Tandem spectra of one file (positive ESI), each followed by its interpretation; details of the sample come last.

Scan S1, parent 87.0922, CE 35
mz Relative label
53.0393 39
58.0658 25
70.0658 999 C4H8N+ (loss of NH3)
87.0922 230 precursor
Best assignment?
C4H11N2+; most likely C4H10N2 as [M+H]+. No structure assigned. Elutes at 596 s.
Ranked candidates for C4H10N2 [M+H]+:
  2-methylprop-1-ene-1,1-diamine, CC(C)=C(N)N: 0.11
  1-imino-2-methylpropan-2-amine, CC(C)(N)C=N: 0.04
  but-3-ene-1,1-diamine, C=CCC(N)N: 0.04
  2-(methylideneamino)propan-2-amine, C=NC(C)(C)N: 0.04
  pyrrolidin-3-amine, NC1CCNC1: 0.03
  none of these: 0.74

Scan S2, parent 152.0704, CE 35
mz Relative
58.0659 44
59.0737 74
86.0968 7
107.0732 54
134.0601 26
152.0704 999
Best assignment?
C8H10NO2+; most likely C8H9NO2 as [M+H]+. No structure assigned. Elutes at 591 s.

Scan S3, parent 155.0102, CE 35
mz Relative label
57.0342 107 C3H5O+ (loss of H3PO4)
98.9845 999 H4O4P+ (loss of C3H4O)
116.9949 46 H6O5P+ (loss of C3H2)
140.0105 29
155.0102 218 precursor
What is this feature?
The ion is C3H8O5P+. Elutes at 591 s.
Ranked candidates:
  Glycerol 3-phosphate, O=P(O)(O)OCC(O)CO as [M+H-H2O]+: 0.30
  glycerol 1,2-cyclic phosphate, O=P1(O)OCC(CO)O1 as [M+H]+: 0.04
  none of these: 0.66

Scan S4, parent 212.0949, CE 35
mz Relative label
58.0658 9 C3H8N+ (loss of C4H10O4S)
59.0499 9 C3H7O+ (loss of C4H11NO3S)
72.0814 45 C4H10N+ (loss of C3H8O4S)
90.0918 93 C4H12NO+ (loss of C3H6O3S)
123.0111 81 C3H7O3S+ (loss of C4H11NO)
168.0687 39 C5H14NO3S+ (loss of C2H4O)
212.0948 999 precursor
Identity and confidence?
The ion is C7H18NO4S+. Class: Organic sulfonic acids and derivatives. Elutes at 593 s.
Ranked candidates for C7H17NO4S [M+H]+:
  C[N+](C)(CCO)CCCS(=O)(=O)[O-]: 0.30
  none of these: 0.70

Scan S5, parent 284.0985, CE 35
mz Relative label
77.0382 11
103.0393 29
136.0619 13
152.0566 999 C5H6N5O+ (loss of C5H8O4)
153.0409 16
182.0445 11
221.1020 13
226.8788 10
Which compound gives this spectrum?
Tentatively Guanosine, Nc1nc2c(ncn2C2OC(CO)C(O)C2O)c(=O)[nH]1 or a related isomer (C10H13N5O5, [M+H]+). Class: Purine nucleosides. Elutes at 588 s.
Ranked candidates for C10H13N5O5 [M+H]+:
  Guanosine, Nc1nc2c(ncn2C2OC(CO)C(O)C2O)c(=O)[nH]1: 0.18
  none of these: 0.82

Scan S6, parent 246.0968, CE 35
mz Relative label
100.0760 15 C5H10NO+ (loss of C5H6O5)
122.0601 30 C7H8NO+ (loss of C3H8O5)
124.0757 28 C7H10NO+ (loss of C3H6O5)
136.0756 55 C8H10NO+ (loss of C2H6O5)
138.0549 15 C7H8NO2+ (loss of C3H8O4)
140.0703 17 C7H10NO2+ (loss of C3H6O4)
146.0812 37 C6H12NO3+ (loss of C4H4O3)
152.0706 147 C8H10NO2+ (loss of C2H6O4)
154.0497 14 C7H8NO3+ (loss of C3H8O3)
154.0863 67 C8H12NO2+ (loss of C2H4O4)
164.0706 27 C9H10NO2+ (loss of CH6O4)
168.0657 30 C8H10NO3+ (loss of C2H6O3)
169.0733 20 C8H11NO3+•
172.0605 35 C7H10NO4+ (loss of C3H6O2)
182.0812 52 C9H12NO3+ (loss of CH2O2 + H2O)
186.0762 17 C8H12NO4+ (loss of C2H4O2)
198.0761 40 C9H12NO4+ (loss of CH4O2)
200.0917 173 C9H14NO4+ (loss of CH2O2)
210.0759 88 C10H12NO4+ (loss of 2 H2O)
228.0864 21 C10H14NO5+ (loss of H2O)
231.0735 21 C9H13NO6+•
246.0970 999 precursor
Best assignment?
Tentatively Mycosporine glycine, COC1=C(NCC(=O)O)CC(O)(CO)CC1=O (C10H15NO6, [M+H]+). Class: Carboxylic acids and derivatives. Elutes at 598 s.
Ranked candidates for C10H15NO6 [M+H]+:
  Mycosporine glycine, COC1=C(NCC(=O)O)CC(O)(CO)CC1=O: 0.53
  none of these: 0.47

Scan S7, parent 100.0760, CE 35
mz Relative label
55.0550 22 C4H7+ (loss of CH3NO)
57.0706 6 C4H9+ (loss of HNCO)
58.0295 15 C2H4NO+ (loss of C3H6)
58.0658 16 C3H8N+ (loss of C2H2O)
58.9541 18
69.0341 19 C4H5O+ (loss of CH5N)
72.0451 69 C3H6NO+ (loss of C2H4)
72.0814 19 C4H10N+ (loss of CO)
82.0657 45 C5H8N+ (loss of H2O)
83.0245 15
83.0497 14 C5H7O+ (loss of NH3)
83.0860 24
100.0761 999 precursor
Best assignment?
C5H10NO+; most likely C5H9NO as [M+H]+. No structure assigned. Elutes at 591 s.
Ranked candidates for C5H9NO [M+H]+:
  Butyl isocyanate, CCCCN=C=O: 0.08
  4-ethylazetidin-2-one, CCC1CC(=O)N1: 0.07
  none of these: 0.85

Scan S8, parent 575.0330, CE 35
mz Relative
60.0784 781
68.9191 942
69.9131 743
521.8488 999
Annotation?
Likely inorganic or metal-containing ion. Elutes at 586 s.

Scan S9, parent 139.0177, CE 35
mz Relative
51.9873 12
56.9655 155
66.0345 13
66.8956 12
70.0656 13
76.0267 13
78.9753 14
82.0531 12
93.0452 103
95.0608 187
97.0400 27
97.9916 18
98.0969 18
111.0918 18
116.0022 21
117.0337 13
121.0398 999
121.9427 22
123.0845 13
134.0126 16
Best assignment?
Probably not a sample metabolite as such: calcium adduct ion, CaC4H7N2O+. A better scan would help confirm this. Elutes at 583 s.

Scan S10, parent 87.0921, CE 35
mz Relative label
53.0393 39
58.0659 27
70.0658 999 C4H8N+ (loss of NH3)
87.0922 240 precursor
Identity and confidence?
C4H11N2+; most likely C4H10N2 as [M+H]+. No structure assigned. Elutes at 584 s.

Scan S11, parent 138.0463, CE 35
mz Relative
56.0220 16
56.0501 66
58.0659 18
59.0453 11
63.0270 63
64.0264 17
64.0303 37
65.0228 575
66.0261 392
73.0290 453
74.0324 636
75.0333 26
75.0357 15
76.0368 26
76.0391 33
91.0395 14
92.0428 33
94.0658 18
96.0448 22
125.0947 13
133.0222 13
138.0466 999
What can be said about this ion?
Low-mass fragments fit 76.0391 C2H6NO2+. Elutes at 605 s.

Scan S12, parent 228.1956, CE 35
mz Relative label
53.0393 93 C4H5+ (loss of C9H21NO2)
60.0815 218 C3H10N+ (loss of C10H16O2)
67.0548 170 C5H7+ (loss of C8H19NO2)
69.0704 154 C5H9+ (loss of C8H17NO2)
71.0497 210 C4H7O+ (loss of C9H19NO)
81.0703 232 C6H9+ (loss of C7H17NO2)
83.0859 234 C6H11+ (loss of C7H15NO2)
95.0495 269 C6H7O+ (loss of C7H19NO)
95.0860 654 C7H11+ (loss of C6H15NO2)
97.1014 225 C7H13+ (loss of C6H13NO2)
105.0450 112
109.1014 344 C8H13+ (loss of C5H13NO2)
113.0000 746
116.1071 208 C6H14NO+ (loss of C7H12O)
141.0004 999
169.0258 173
170.0269 689
175.1480 350 C13H19+ (loss of 2 H2O + NH3)
181.9479 345
193.1586 169 C13H21O+ (loss of H2O + NH3)
217.0981 318
228.1957 103 precursor
What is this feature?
Best ion formula, uncertain: C13H26NO2+. The spectrum may be mixed. Elutes at 589 s.

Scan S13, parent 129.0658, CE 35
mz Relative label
59.0611 60 C2H7N2+ (loss of C3H2O2)
83.0610 999 C4H7N2+ (loss of CH2O2)
88.0398 76 C3H6NO2+ (loss of C2H3N)
100.0397 142 C4H6NO2+ (loss of CH3N)
101.0713 79 C4H9N2O+ (loss of CO)
129.0659 912 precursor
Annotation?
C5H9N2O2+; most likely C5H8N2O2 as [M+H]+. No structure assigned. Class: Carboxylic acids and derivatives. Elutes at 602 s.
Ranked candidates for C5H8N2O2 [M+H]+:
  1,2,5,6-tetrahydropyrimidine-6-carboxylic acid, O=C(O)C1CC=NCN1: 0.10
  1,2,3,6-tetrahydropyrazine-2-carboxylic acid, O=C(O)C1CN=CCN1: 0.08
  none of these: 0.82

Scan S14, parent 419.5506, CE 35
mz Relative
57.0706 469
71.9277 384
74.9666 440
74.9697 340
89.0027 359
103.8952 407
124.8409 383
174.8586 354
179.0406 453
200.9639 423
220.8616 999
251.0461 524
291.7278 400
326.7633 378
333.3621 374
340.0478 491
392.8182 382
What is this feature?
Likely inorganic or metal-containing ion. Elutes at 604 s.

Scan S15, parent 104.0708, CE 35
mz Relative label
57.0342 195 C3H5O+ (loss of CH5NO)
58.0658 584 C3H8N+ (loss of CH2O2)
60.0815 71 C3H10N+ (loss of CO2)
72.0449 50 C3H6NO+ (loss of CH4O)
86.0605 755 C4H8NO+ (loss of H2O)
104.0709 999 precursor
Best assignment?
Tentatively 3-aminoisobutanoic acid, CC(CN)C(=O)O or a related isomer (C4H9NO2, [M+H]+). Elutes at 604 s.
Ranked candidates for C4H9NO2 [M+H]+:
  3-aminoisobutanoic acid, CC(CN)C(=O)O: 0.34
  none of these: 0.66

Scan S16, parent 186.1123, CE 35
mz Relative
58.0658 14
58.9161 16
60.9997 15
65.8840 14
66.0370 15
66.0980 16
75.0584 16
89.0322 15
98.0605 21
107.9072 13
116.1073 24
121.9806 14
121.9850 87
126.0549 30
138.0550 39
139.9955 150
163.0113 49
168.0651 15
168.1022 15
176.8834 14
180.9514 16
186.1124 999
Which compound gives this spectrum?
Best ion formula, uncertain: C9H16NO3+. The spectrum may be mixed. Elutes at 592 s.

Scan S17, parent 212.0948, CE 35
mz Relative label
58.0659 9 C3H8N+ (loss of C4H10O4S)
59.0499 8 C3H7O+ (loss of C4H11NO3S)
72.0814 54 C4H10N+ (loss of C3H8O4S)
90.0918 97 C4H12NO+ (loss of C3H6O3S)
123.0111 82 C3H7O3S+ (loss of C4H11NO)
168.0688 33 C5H14NO3S+ (loss of C2H4O)
212.0949 999 precursor
Identity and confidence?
The ion is C7H18NO4S+. Class: Organic sulfonic acids and derivatives. Elutes at 604 s.
Ranked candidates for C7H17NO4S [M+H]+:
  C[N+](C)(CCO)CCCS(=O)(=O)[O-]: 0.30
  none of these: 0.70

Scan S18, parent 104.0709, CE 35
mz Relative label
57.0343 228 C3H5O+ (loss of CH5NO)
57.0356 34
58.0659 706 C3H8N+ (loss of CH2O2)
60.0814 47 C3H10N+ (loss of CO2)
61.9185 35
75.0200 41
86.0606 802 C4H8NO+ (loss of H2O)
89.9976 43
104.0709 999 precursor
Annotation?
Tentatively 3-aminoisobutanoic acid, CC(CN)C(=O)O or a related isomer (C4H9NO2, [M+H]+). Elutes at 591 s.
Ranked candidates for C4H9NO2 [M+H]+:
  3-aminoisobutanoic acid, CC(CN)C(=O)O: 0.34
  none of these: 0.66

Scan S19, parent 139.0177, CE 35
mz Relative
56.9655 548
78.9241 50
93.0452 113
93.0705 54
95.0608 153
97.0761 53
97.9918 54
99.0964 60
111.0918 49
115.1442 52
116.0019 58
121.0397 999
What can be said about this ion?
Probably not a sample metabolite as such: calcium adduct ion, CaC4H7N2O+. A better scan would help confirm this. Elutes at 594 s.

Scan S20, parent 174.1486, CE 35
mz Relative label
58.0658 9 C3H8N+ (loss of C6H12O2)
60.0815 84 C3H10N+ (loss of C6H10O2)
69.0706 79 C5H9+ (loss of C4H11NO2)
73.0655 16 C4H9O+ (loss of C5H11NO)
74.9315 8
97.0653 21 C6H9O+ (loss of C3H11NO)
115.0756 19 C6H11O2+ (loss of C3H9N)
151.9789 5
156.1018 6
174.1488 999 precursor
What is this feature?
Tentatively 5-carboxypentyl(trimethyl)azanium, C[N+](C)(C)CCCCCC(=O)O (C9H20NO2, [M]+). Elutes at 598 s.
Ranked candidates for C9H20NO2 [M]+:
  5-carboxypentyl(trimethyl)azanium, C[N+](C)(C)CCCCCC(=O)O: 0.68
  none of these: 0.32

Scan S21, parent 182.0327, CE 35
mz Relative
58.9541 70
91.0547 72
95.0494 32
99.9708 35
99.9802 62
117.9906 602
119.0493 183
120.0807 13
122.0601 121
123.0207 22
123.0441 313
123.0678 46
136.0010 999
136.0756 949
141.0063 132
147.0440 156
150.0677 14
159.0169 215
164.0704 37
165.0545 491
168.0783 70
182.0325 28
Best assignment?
Not annotated. The spectrum may be mixed. Elutes at 600 s.

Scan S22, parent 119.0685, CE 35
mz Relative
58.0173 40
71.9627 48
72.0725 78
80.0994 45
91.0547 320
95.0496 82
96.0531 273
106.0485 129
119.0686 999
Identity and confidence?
Best ion formula, uncertain: C8H8N+. What was isolated is the M+1 isotope of that ion. Elutes at 589 s.

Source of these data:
MS platform: Q Exactive
Sample: setting: Puget Sound seawater, 8 m depth, summer; dose: 90 nM; treatment: 13C7,15N-labelled homarine; latitude and longitude as deposited: 48.15 N, 123.01 W; material: marine particulate matter on filter; method: HILIC positive mode DDA; time: 48 hours
Dataset: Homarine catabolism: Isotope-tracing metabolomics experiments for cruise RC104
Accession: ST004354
